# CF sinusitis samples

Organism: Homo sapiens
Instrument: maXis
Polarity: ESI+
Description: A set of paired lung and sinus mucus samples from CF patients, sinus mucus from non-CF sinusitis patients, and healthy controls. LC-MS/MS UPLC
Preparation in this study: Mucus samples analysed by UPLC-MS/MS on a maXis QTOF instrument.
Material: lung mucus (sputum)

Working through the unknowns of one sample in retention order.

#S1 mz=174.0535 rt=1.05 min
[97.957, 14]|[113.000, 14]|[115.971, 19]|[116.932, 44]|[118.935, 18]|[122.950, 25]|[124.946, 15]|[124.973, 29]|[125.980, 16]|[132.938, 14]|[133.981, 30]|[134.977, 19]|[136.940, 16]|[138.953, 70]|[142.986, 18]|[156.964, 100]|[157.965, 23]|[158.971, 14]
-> Best ion formula, uncertain: C8H9NNaO2+. Another ion of the same compound would help confirm this. Some main peaks are unassigned, so the spectrum may be mixed.

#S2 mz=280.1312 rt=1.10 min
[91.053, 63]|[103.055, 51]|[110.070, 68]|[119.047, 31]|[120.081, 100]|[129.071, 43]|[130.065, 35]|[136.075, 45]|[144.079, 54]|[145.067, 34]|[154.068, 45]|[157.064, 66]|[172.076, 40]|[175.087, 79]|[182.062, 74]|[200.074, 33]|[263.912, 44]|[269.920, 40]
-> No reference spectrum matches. Candidate ion formulas, none certain: C13H18N3O4+ 0.13.

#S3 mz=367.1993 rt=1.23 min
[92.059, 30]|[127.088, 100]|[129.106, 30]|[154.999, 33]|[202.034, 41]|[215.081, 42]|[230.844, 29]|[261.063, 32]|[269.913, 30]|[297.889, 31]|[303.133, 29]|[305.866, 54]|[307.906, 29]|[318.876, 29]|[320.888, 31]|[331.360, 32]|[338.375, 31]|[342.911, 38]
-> Best ion formula, uncertain: C17H27N4O5+. The call may need more than this one scan. Some main peaks are unassigned, so the spectrum may be mixed.

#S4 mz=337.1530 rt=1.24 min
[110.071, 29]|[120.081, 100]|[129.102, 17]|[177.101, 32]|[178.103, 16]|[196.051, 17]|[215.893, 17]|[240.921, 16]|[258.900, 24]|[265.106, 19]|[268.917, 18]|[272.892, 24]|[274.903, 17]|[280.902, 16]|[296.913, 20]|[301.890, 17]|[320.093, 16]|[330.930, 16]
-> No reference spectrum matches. No confident formula.

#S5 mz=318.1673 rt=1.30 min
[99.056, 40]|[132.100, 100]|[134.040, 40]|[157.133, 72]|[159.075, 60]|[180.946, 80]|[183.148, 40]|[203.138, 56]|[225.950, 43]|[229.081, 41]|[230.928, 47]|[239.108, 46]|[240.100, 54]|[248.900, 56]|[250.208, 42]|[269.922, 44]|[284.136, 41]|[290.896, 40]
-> Best ion formula, uncertain: C13H24N3O6+. The call may need more than this one scan. Some main peaks are unassigned, so the spectrum may be mixed.

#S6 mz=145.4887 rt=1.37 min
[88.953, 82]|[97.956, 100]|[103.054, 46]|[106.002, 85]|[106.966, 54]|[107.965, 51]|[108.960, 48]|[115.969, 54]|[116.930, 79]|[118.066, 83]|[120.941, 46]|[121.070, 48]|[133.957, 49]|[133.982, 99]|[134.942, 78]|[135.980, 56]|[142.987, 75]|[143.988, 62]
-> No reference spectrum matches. No confident formula.

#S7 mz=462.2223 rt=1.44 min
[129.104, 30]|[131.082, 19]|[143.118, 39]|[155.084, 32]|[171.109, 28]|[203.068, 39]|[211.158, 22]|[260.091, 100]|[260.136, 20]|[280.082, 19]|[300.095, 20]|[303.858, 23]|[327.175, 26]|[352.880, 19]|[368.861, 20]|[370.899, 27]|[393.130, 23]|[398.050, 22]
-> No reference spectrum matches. No confident formula.

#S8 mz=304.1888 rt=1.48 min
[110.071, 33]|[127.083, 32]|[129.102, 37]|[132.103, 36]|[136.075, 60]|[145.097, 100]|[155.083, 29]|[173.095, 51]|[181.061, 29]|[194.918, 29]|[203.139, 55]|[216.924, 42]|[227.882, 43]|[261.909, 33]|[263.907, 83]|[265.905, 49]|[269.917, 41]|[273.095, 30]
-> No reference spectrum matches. No confident formula.
